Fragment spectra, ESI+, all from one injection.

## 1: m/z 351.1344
strong (>30%): 333.1231 [C20H17N2O3+ (loss of H2O)]
medium (5-30%): 105.0602 115.0551 [C9H7+] 117.0556 [C5H9O3+] 130.0667 132.0841 176.0677 289.1035 299.1487 305.1091 334.1270 335.1032 [C19H15N2O4+ (loss of CH4)] 349.1858
weak (<5%): 103.0460 293.1666 294.1277 304.0940 308.1374 315.0800 323.1285 329.3012 332.1333
Which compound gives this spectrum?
Tentative composition C20H19N2O4+. RT = 12.7 min

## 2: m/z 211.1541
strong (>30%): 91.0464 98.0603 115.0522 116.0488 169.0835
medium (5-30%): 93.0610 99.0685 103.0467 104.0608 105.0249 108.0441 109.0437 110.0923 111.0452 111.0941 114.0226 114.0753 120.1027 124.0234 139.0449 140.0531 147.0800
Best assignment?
No annotation. RT = 12.8 min

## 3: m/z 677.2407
strong (>30%): 677.2422 [C32H38N4NaO11+ (precursor)]
medium (5-30%): 269.1945 [C11H26N4NaO2+] 270.1933 [C15H25N3Na+] 304.1646 361.1830 405.2085 406.2015
weak (<5%): 295.1014 305.1744 316.1563 [C18H22NO4+] 318.0808 335.2029 [C23H27O2+] 336.1198 365.1473 387.1831 441.1860 443.1680 541.2194 647.2575 661.2053 675.2714 675.4081
What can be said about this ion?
Tentative composition C32H38N4NaO11+. Another ion of the same compound would help confirm this. RT = 12.8 min

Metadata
Listed for the study as a whole: Salinispora, Pseudomonas stutzeri, Pseudomonas plecoglossicida, Bacillus velezensis
MS platform: micrOTOF-Q II
Preparation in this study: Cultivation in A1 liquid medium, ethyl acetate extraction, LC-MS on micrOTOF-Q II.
Medium: A1 liquid medium
Material: culture extract
Extract: ethyl acetate
Study: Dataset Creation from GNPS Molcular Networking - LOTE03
